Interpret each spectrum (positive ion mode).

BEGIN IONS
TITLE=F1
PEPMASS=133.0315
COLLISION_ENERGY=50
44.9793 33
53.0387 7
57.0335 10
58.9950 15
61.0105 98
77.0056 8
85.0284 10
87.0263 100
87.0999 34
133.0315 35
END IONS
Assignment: Mass differences fit CH2O2 to 87.0263. Fragments: 87.0263 C4H7S+, 61.0105 C2H5S+, 44.9793 CHS+. Likely formula C5H8O2S ([M+H]+, ion C5H9O2S+). Estimated probability 0.73. The spectrum may be mixed. Observed at 16.5 min.
Candidates for C5H8O2S [M+H]+, with the chance of each: 3-methylsulfanyloxolan-2-one, CSC1CCOC1=O, p=0.19; none of these, p=0.81

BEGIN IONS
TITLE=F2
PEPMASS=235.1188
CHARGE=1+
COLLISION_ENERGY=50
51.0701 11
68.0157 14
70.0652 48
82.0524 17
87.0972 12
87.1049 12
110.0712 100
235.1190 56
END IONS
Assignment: Fragments: 110.0712 C5H8N3+, 70.0652 C4H8N+. [M+H]+ of C11H14N4O2, probably Cyclo(his-pro), O=C1C(Cc2cnc[nH]2)N=C(O)C2CCCN12. Likely class: Carboxylic acids and derivatives. Estimated probability 0.82. Observed at 16.4 min.
Candidates for C11H14N4O2 [M+H]+, with the chance of each: Cyclo(his-pro), O=C1C(Cc2cnc[nH]2)N=C(O)C2CCCN12, p=0.82; none of these, p=0.18

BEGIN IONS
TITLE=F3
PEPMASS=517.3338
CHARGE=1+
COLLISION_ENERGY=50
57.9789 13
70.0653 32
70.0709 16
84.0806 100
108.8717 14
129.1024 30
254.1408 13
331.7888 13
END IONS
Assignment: Likely formula C23H44N6O7 ([M+H]+, ion C23H45N6O7+). Likely class: Polypeptides. This scan alone may not settle the call. Estimated probability 0.93. Observed at 16.5 min.

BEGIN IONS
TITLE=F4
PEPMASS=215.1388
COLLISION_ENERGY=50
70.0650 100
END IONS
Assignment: Likely H-Pro-Val-OH, CC(C)C(NC(=O)C1CCCN1)C(=O)O or a close isomer (C10H18N2O3, [M+H]+). Likely class: Carboxylic acids and derivatives. Estimated probability 0.78. Observed at 16.5 min.
Candidates for C10H18N2O3 [M+H]+, with the chance of each: H-Pro-Val-OH, CC(C)C(NC(=O)C1CCCN1)C(=O)O, p=0.78; none of these, p=0.22

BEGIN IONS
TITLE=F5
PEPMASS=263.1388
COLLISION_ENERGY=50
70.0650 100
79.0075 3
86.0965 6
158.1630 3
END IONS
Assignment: Fragments: 86.0965 C5H12N+, 70.0650 C4H8N+. Likely formula C14H18N2O3 ([M+H]+, ion C14H19N2O3+). Estimated probability 0.72. Observed at 16.4 min.
Candidates for C14H18N2O3 [M+H]+, with the chance of each: Prolylyphenylalanine, O=C(O)C(Cc1ccccc1)NC(=O)C1CCCN1, p=0.29; none of these, p=0.71

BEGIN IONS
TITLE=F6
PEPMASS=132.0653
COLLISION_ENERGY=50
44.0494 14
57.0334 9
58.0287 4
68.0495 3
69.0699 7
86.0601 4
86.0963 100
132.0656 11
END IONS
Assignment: Fragment formulas: 86.0601 C4H8NO+, 58.0287 C2H4NO+, 57.0334 C3H5O+, 44.0494 C2H6N+. Composition C5H10NO3+; not identified further. Much of the strong signal is not assigned to this ion. The spectrum may be mixed. Observed at 16.4 min.

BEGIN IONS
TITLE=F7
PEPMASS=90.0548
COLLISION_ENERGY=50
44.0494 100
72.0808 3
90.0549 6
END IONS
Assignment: Mass differences fit CH2O2 to 44.0494. Tentatively Alanine, CC(N)C(=O)O (C3H7NO2, [M+H]+). Likely class: Carboxylic acids and derivatives. Estimated probability 0.51. Observed at 16.5 min.
Candidates for C3H7NO2 [M+H]+, with the chance of each: Alanine, CC(N)C(=O)O, p=0.51; Sarcosine, CNCC(=O)O, p=0.13; none of these, p=0.36

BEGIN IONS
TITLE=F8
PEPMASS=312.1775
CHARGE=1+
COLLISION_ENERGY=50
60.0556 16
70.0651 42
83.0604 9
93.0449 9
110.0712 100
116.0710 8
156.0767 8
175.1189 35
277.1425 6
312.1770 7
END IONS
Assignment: Fragments: 110.0712 C5H8N3+, 70.0651 C4H8N+. [M+H]+ of C12H21N7O3; a weak lead is arginylhistidine, N=C(N)NCCCC(N)C(=O)NC(Cc1cnc[nH]1)C(=O)O or something close to it. Likely class: Carboxylic acids and derivatives. Estimated probability 0.51. Observed at 16.5 min.
Candidates for C12H21N7O3 [M+H]+, with the chance of each: arginylhistidine, N=C(N)NCCCC(N)C(=O)NC(Cc1cnc[nH]1)C(=O)O, p=0.32; histidylarginine, NC(N)=NCCCC(NC(=O)C(N)Cc1cnc[nH]1)C(=O)O, p=0.05; none of these, p=0.63

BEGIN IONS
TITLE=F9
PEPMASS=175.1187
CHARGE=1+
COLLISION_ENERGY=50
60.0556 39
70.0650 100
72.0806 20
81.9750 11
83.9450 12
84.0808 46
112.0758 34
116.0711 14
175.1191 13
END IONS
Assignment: Fragment formulas: 84.0808 C5H10N+, 72.0806 C4H10N+, 70.0650 C4H8N+. [M+H]+ of C6H14N4O2, probably Arginine, NC(N)=NCCCC(N)C(=O)O. Likely class: Carboxylic acids and derivatives. Estimated probability 0.78. Observed at 16.5 min.
Candidates for C6H14N4O2 [M+H]+, with the chance of each: Arginine, NC(N)=NCCCC(N)C(=O)O, p=0.78; none of these, p=0.22

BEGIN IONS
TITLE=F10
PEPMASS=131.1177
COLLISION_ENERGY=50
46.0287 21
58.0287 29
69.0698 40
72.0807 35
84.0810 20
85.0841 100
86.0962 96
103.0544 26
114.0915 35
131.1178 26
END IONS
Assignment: Mass differences fit NH3 to 114.0915, CH3NO to 86.0962. Assigned ions: 114.0915 C6H12NO+, 86.0962 C5H12N+, 72.0807 C4H10N+, 69.0698 C5H9+, 58.0287 C2H4NO+, 46.0287 CH4NO+. Composition C6H15N2O+; not identified further. Likely class: Carboxylic acids and derivatives. Estimated probability 1.00. Observed at 16.5 min.

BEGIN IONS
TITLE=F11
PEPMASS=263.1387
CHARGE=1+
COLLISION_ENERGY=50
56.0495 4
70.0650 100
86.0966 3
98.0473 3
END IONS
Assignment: Fragments: 70.0650 C4H8N+, 56.0495 C3H6N+. Ion formula probably C14H19N2O3+. Estimated probability 0.80. Observed at 16.5 min.

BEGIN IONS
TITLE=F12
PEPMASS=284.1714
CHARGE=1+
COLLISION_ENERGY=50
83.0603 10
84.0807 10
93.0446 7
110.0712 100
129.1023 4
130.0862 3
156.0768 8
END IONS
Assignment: Fragment formulas: 156.0768 C6H10N3O2+, 110.0712 C5H8N3+, 93.0446 C5H5N2+, 84.0807 C5H10N+, 83.0603 C4H7N2+. [M+H]+ of C12H21N5O3; a weak lead is Histidinyl-Lysine, NCCCCC(NC(=O)C(N)Cc1c[nH]cn1)C(=O)O or something close to it. Likely class: Carboxylic acids and derivatives. Estimated probability 0.51. Observed at 16.5 min.
Candidates for C12H21N5O3 [M+H]+, with the chance of each: Histidinyl-Lysine, NCCCCC(NC(=O)C(N)Cc1c[nH]cn1)C(=O)O, p=0.33; lysylhistidine, NCCCCC(N)C(=O)NC(Cc1cnc[nH]1)C(=O)O, p=0.14; none of these, p=0.53

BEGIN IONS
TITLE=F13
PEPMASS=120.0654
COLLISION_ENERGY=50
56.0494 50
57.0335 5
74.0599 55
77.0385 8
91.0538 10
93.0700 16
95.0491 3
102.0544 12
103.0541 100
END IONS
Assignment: Mass differences fit H2O to 102.0544, CH2O2 to 74.0599, CH2O2 + H2O to 56.0494. Assigned ions: 102.0544 C4H8NO2+, 74.0599 C3H8NO+, 57.0335 C3H5O+, 56.0494 C3H6N+. Composition C4H10NO3+; not identified further. Likely class: Carboxylic acids and derivatives. Estimated probability 1.00. Observed at 16.4 min.

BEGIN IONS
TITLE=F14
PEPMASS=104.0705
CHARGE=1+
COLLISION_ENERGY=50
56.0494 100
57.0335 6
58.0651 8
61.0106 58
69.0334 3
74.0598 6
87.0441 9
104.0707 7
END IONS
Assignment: Fragment formulas: 87.0441 C4H7O2+, 74.0598 C3H8NO+, 58.0651 C3H8N+, 56.0494 C3H6N+. Likely formula C4H9NO2 ([M+H]+, ion C4H10NO2+). Estimated probability 0.86. Observed at 16.4 min.
Candidates for C4H9NO2 [M+H]+, with the chance of each: (3-aminooxetan-3-yl)methanol, NC1(CO)COC1, p=0.11; none of these, p=0.89

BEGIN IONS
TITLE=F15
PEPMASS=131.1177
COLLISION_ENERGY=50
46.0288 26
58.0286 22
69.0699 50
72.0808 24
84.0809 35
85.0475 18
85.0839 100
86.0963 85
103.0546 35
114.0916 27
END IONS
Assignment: Mass differences fit NH3 to 114.0916, CH3NO to 86.0963. Fragment formulas: 86.0963 C5H12N+, 69.0699 C5H9+. Likely formula C6H14N2O ([M+H]+, ion C6H15N2O+). Likely class: Carboxylic acids and derivatives. Estimated probability 0.95. Observed at 16.4 min.
Candidates for C6H14N2O [M+H]+, with the chance of each: N-(5-aminopentyl)formamide, NCCCCCNC=O, p=0.45; none of these, p=0.55

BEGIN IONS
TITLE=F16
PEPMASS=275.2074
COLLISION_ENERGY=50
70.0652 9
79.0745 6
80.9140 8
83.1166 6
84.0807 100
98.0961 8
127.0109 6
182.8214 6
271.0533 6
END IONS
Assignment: Likely formula C12H26N4O3 ([M+H]+, ion C12H27N4O3+). Likely class: Carboxylic acids and derivatives. Estimated probability 0.78. Observed at 16.4 min.

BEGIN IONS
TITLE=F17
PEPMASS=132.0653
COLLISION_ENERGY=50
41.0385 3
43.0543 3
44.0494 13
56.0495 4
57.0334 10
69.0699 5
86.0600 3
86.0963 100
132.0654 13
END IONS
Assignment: Fragment formulas: 57.0334 C3H5O+, 44.0494 C2H6N+. Composition C5H10NO3+; not identified further. Much of the strong signal is not assigned to this ion. The spectrum may be mixed. Observed at 16.5 min.

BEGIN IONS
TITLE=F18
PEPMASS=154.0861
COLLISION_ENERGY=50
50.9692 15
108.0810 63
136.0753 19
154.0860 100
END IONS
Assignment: Mass differences fit H2O to 136.0753, CH2O2 to 108.0810. Fragments: 136.0753 C8H10NO+, 108.0810 C7H10N+. Likely formula C8H11NO2 ([M+H]+, ion C8H12NO2+). Estimated probability 0.89. Observed at 16.4 min.

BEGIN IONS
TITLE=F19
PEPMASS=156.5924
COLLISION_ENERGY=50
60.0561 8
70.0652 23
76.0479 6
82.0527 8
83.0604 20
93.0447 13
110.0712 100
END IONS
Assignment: No formula scored well. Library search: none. Observed at 16.5 min.

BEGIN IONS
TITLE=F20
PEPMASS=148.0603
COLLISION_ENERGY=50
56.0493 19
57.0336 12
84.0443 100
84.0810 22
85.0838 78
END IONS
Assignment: Mass differences fit CH2O2 + H2O to 84.0443. Peaks explained: 84.0443 C4H6NO+, 56.0493 C3H6N+. [M+H]+ of C5H9NO4, probably glutamic acid, NC(CCC(=O)O)C(=O)O. Likely class: Carboxylic acids and derivatives. Estimated probability 0.89. The spectrum may be mixed. Observed at 16.5 min.
Candidates for C5H9NO4 [M+H]+, with the chance of each: glutamic acid, NC(CCC(=O)O)C(=O)O, p=0.89; none of these, p=0.11

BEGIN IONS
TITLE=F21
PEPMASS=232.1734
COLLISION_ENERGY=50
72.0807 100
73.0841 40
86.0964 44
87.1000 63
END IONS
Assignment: [M+H]+ of C11H22N2O3; a weak lead is ValylIsoleucine, CCC(C)C(NC(=O)C(N)C(C)C)C(=O)O or something close to it. Likely class: Carboxylic acids and derivatives. What was isolated is the M+1 isotope of that ion. Estimated probability 0.51. Observed at 16.5 min.

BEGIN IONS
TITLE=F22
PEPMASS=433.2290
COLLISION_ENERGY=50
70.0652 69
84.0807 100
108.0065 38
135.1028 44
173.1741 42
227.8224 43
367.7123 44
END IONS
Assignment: Assigned ions: 84.0807 C5H10N+, 70.0652 C4H8N+. Tentatively O=C(O)CN1CCCN(CC(=O)O)CCN(CC(=O)O)CCCN(CC(=O)O)CC1 (C18H32N4O8, [M+H]+). Estimated probability 0.57. Observed at 16.5 min.
Candidates for C18H32N4O8 [M+H]+, with the chance of each: O=C(O)CN1CCCN(CC(=O)O)CCN(CC(=O)O)CCCN(CC(=O)O)CC1, p=0.57; none of these, p=0.43

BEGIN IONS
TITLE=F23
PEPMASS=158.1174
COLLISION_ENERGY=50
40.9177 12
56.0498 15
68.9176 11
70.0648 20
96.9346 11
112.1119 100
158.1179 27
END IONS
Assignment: Mass differences fit CH2O2 to 112.1119. Fragments: 112.1119 C7H14N+, 70.0648 C4H8N+, 56.0498 C3H6N+. Likely formula C8H15NO2 ([M+H]+, ion C8H16NO2+). Likely class: Carboxylic acids and derivatives. Estimated probability 0.81. Observed at 16.5 min.
Candidates for C8H15NO2 [M+H]+, with the chance of each: 2-(ethenylamino)-4-methylpentanoic acid, C=CNC(CC(C)C)C(=O)O, p=0.18; 2-methyl-4-(2-methylpropyl)-1,3-oxazolidin-5-one, CC(C)CC1NC(C)OC1=O, p=0.09; 2-(pentylideneamino)propanoic acid, CCCCC=NC(C)C(=O)O, p=0.06; C=CNC(C(=O)O)C(C)CC (in silico), p=0.05; none of these, p=0.62

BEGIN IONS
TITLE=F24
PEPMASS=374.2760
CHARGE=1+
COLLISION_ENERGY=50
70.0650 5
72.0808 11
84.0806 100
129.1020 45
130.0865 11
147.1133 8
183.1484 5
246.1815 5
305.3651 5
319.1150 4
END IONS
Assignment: Fragments: 246.1815 C11H24N3O3+, 147.1133 C6H15N2O2+, 130.0865 C6H12NO2+, 129.1020 C6H13N2O+, 84.0806 C5H10N+, 72.0808 C4H10N+. [M+H]+ of C17H35N5O4; a weak lead is lysylvalyllysine, CC(C)C(NC(=O)C(N)CCCCN)C(=O)NC(CCCCN)C(=O)O or something close to it. Likely class: Polypeptides. Estimated probability 0.52. Observed at 16.4 min.
Candidates for C17H35N5O4 [M+H]+, with the chance of each: lysylvalyllysine, CC(C)C(NC(=O)C(N)CCCCN)C(=O)NC(CCCCN)C(=O)O, p=0.52; none of these, p=0.48

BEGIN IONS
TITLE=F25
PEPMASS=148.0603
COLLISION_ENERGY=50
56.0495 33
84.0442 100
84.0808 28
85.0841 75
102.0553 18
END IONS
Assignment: Mass differences fit CH2O2 + H2O to 84.0442. [M+H]+ of C5H9NO4, probably glutamic acid, NC(CCC(=O)O)C(=O)O. Likely class: Carboxylic acids and derivatives. Estimated probability 0.90. The spectrum may be mixed. Observed at 16.4 min.
Candidates for C5H9NO4 [M+H]+, with the chance of each: glutamic acid, NC(CCC(=O)O)C(=O)O, p=0.90; none of these, p=0.10

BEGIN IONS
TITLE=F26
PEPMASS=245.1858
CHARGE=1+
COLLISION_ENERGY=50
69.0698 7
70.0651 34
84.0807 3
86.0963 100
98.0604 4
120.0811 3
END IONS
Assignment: Fragment formulas: 86.0963 C5H12N+, 70.0651 C4H8N+. [M+H]+ of C12H24N2O3; a weak lead is H-Leu-Ile-OH, CCC(C)C(NC(=O)C(N)CC(C)C)C(=O)O or something close to it. Likely class: Carboxylic acids and derivatives. Estimated probability 0.58. Observed at 16.4 min.

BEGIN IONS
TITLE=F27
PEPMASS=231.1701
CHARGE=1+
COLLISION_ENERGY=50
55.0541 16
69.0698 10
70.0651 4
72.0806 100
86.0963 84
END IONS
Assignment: Main product ions: 86.0963 C5H12N+, 72.0806 C4H10N+, 69.0698 C5H9+, 55.0541 C4H7+. [M+H]+ of C11H22N2O3; a weak lead is ValylIsoleucine, CCC(C)C(NC(=O)C(N)C(C)C)C(=O)O or something close to it. Likely class: Carboxylic acids and derivatives. Estimated probability 0.55. Observed at 16.5 min.

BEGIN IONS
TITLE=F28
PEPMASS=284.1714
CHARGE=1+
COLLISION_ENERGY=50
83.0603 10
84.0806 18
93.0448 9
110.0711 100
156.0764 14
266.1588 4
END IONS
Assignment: [M+H]+ of C12H21N5O3; a weak lead is Histidinyl-Lysine, NCCCCC(NC(=O)C(N)Cc1c[nH]cn1)C(=O)O or something close to it. Likely class: Carboxylic acids and derivatives. Estimated probability 0.51. Observed at 16.4 min.
Candidates for C12H21N5O3 [M+H]+, with the chance of each: Histidinyl-Lysine, NCCCCC(NC(=O)C(N)Cc1c[nH]cn1)C(=O)O, p=0.33; lysylhistidine, NCCCCC(N)C(=O)NC(Cc1cnc[nH]1)C(=O)O, p=0.14; none of these, p=0.53

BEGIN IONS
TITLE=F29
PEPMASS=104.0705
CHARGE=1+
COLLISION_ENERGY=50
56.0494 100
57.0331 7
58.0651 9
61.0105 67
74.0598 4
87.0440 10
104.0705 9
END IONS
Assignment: Mass differences fit NH3 to 87.0440. Fragment formulas: 87.0440 C4H7O2+, 58.0651 C3H8N+, 56.0494 C3H6N+. Likely formula C4H9NO2 ([M+H]+, ion C4H10NO2+). Estimated probability 0.86. Observed at 16.5 min.
Candidates for C4H9NO2 [M+H]+, with the chance of each: (3-aminooxetan-3-yl)methanol, NC1(CO)COC1, p=0.11; none of these, p=0.89

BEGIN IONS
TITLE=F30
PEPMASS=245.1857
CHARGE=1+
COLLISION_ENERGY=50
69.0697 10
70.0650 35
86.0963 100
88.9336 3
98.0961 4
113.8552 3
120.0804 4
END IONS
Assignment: Fragment formulas: 120.0804 C8H10N+, 86.0963 C5H12N+, 70.0650 C4H8N+, 69.0697 C5H9+. [M+H]+ of C12H24N2O3; a weak lead is H-Leu-Ile-OH, CCC(C)C(NC(=O)C(N)CC(C)C)C(=O)O or something close to it. Likely class: Carboxylic acids and derivatives. Estimated probability 0.57. Observed at 16.5 min.

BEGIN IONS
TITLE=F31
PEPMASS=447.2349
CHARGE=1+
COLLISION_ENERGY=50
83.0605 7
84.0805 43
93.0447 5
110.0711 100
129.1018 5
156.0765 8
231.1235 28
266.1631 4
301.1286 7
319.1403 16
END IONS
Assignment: Assigned ions: 110.0711 C5H8N3+, 84.0805 C5H10N+. Likely NCCCCC(N)C(=O)NC(Cc1cnc[nH]1)C(=O)NC(Cc1ccc(O)cc1)C(=O)O or a close isomer (C21H30N6O5, [M+H]+). Likely class: Polypeptides. Estimated probability 0.73. Observed at 16.4 min.
Candidates for C21H30N6O5 [M+H]+, with the chance of each: NCCCCC(N)C(=O)NC(Cc1cnc[nH]1)C(=O)NC(Cc1ccc(O)cc1)C(=O)O, p=0.73; none of these, p=0.27

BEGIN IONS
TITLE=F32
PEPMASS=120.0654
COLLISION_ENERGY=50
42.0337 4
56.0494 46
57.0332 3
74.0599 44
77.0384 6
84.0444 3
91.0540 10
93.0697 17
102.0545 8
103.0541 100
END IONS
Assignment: Mass differences fit CH2O2 to 74.0599, CH2O2 + H2O to 56.0494. Fragments: 102.0545 C4H8NO2+, 74.0599 C3H8NO+, 56.0494 C3H6N+. Composition C4H10NO3+; not identified further. Observed at 16.5 min.

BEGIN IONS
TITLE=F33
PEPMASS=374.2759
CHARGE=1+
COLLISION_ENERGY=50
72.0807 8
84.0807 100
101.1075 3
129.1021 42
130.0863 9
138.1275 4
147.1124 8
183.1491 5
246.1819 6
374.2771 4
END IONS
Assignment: Fragments: 129.1021 C6H13N2O+, 84.0807 C5H10N+. [M+H]+ of C17H35N5O4; a weak lead is lysylvalyllysine, CC(C)C(NC(=O)C(N)CCCCN)C(=O)NC(CCCCN)C(=O)O or something close to it. Likely class: Polypeptides. Estimated probability 0.52. Observed at 16.5 min.
Candidates for C17H35N5O4 [M+H]+, with the chance of each: lysylvalyllysine, CC(C)C(NC(=O)C(N)CCCCN)C(=O)NC(CCCCN)C(=O)O, p=0.52; none of these, p=0.48

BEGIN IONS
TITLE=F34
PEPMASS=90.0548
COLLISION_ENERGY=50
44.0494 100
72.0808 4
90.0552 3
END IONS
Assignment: Mass differences fit CH2O2 to 44.0494. Tentatively Alanine, CC(N)C(=O)O (C3H7NO2, [M+H]+). Likely class: Carboxylic acids and derivatives. Estimated probability 0.51. Observed at 16.4 min.
Candidates for C3H7NO2 [M+H]+, with the chance of each: Alanine, CC(N)C(=O)O, p=0.51; Sarcosine, CNCC(=O)O, p=0.13; none of these, p=0.36

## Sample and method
Organism or sample type: Escherichia coli
Mass spectrometer: Thermo Orbitrap Exploris 240
Sample: material: culture supernatant; dose: 4x MIC; time: 2 h; strain: clinical isolate
Study: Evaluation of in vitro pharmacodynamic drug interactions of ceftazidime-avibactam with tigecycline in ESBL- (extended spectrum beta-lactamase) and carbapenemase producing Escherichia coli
